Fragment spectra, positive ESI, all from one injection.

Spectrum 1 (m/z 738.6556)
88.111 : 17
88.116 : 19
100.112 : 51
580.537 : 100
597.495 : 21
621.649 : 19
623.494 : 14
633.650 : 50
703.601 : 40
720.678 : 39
By mass alone: 100.112 C6H14N+, 88.111 C5H14N+. No confident formula. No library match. Elutes at 8.8 min.

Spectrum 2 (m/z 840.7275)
184.073 : 9
264.268 : 22 C18H34N+
277.214 : 7
642.648 : 10
660.663 : 44 C44H86NO2+ loss of C6H12O6
763.504 : 6
782.564 : 42
822.715 : 100 C50H96NO7+ loss of H2O
823.543 : 31
840.729 : 72 C50H98NO8+ (precursor)
Probably HexCer 44:1;O2, C50H97NO8, as [M+H]+. Confidence 0.89. Elutes at 8.8 min.

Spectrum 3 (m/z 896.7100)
184.073 : 8 C5H15NO4P+
197.082 : 1 C10H13O4+
776.478 : 1
861.698 : 4 C52H96NO6P+•
896.706 : 100 C52H99NO8P+ (precursor)
Probably PC 44:3, C52H98NO8P, as [M+H]+. Confidence 0.74. Elutes at 8.8 min.

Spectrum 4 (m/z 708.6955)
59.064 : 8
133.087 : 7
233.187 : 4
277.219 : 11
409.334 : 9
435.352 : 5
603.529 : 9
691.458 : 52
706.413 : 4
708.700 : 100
By mass alone: 133.087 C6H13O3+. No confident formula. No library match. Elutes at 8.9 min.

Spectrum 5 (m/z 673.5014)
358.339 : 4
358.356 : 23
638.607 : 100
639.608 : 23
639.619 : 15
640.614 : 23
Likely inorganic or metal-containing ion. A better scan would help confirm this. Confidence 0.73. Elutes at 9.2 min.

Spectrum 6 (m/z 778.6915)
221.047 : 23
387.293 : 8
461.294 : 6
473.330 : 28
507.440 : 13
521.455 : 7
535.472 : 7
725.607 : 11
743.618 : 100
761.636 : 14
Ion formula C48H92NO6+; adduct and structure open. A better scan would help confirm this. Elutes at 9.8 min.

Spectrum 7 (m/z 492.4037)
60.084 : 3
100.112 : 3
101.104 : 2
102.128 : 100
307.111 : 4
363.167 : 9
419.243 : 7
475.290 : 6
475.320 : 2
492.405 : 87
By mass alone: 102.128 C6H16N+. Candidate ion formulas, none certain: C30H54NO4+ (score 0.25, explains 40%). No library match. Elutes at 9.8 min.

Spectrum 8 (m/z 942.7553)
175.144 : 16
597.491 : 15
599.514 : 15
603.528 : 30
623.513 : 100 C37H69NO6+•
623.542 : 60 C42H71O3+
627.544 : 65
669.472 : 47 C44H63NO4+•
811.628 : 17 C54H83O5+ loss of C7H17NO
847.534 : 52
Best ion formula, uncertain: C61H100NO6+. Likely class: Glycerolipids. Confidence 0.88. Elutes at 9.9 min.

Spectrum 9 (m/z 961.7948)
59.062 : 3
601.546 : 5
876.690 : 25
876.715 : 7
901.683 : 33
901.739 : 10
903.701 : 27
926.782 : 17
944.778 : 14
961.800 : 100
Best ion formula, uncertain: C61H105N2O6+. This ion alone may not settle the call. Elutes at 10.1 min.

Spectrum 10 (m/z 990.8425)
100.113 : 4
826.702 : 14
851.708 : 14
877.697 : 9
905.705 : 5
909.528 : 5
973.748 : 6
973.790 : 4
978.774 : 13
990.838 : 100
By mass alone: 100.113 C6H14N+. No confident formula. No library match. Elutes at 10.1 min.

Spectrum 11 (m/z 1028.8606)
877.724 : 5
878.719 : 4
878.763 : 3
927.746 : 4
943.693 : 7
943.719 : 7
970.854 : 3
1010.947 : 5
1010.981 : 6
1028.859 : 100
Best ion formula, uncertain: C67H114NO6+. Elutes at 10.2 min.

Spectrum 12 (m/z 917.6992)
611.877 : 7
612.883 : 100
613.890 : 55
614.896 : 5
Ion formula C57H98KO6+; adduct and structure open. This ion alone may not settle the call. Much of the strong signal is not assigned to this ion. Elutes at 10.3 min.

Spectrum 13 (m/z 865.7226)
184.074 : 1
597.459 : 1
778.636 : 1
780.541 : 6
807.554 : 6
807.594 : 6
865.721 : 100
Ion formula C54H98NaO6+; adduct and structure open. This ion alone may not settle the call. Elutes at 10.3 min.

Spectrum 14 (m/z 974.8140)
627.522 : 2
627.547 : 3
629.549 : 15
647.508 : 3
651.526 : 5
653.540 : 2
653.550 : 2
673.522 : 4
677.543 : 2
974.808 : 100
No confident formula. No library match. Elutes at 10.4 min.

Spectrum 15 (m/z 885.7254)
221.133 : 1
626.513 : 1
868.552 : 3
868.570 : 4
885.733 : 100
Best ion formula, uncertain: C54H102KO6+. This ion alone may not settle the call. Elutes at 10.5 min.

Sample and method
Organism: Rattus norvegicus
Strain: low capacity runner (LCR)
Material: isolated skeletal muscle mitochondria (gastrocnemius)
Method: positive mode
Treatment: rest (no exercise)
Data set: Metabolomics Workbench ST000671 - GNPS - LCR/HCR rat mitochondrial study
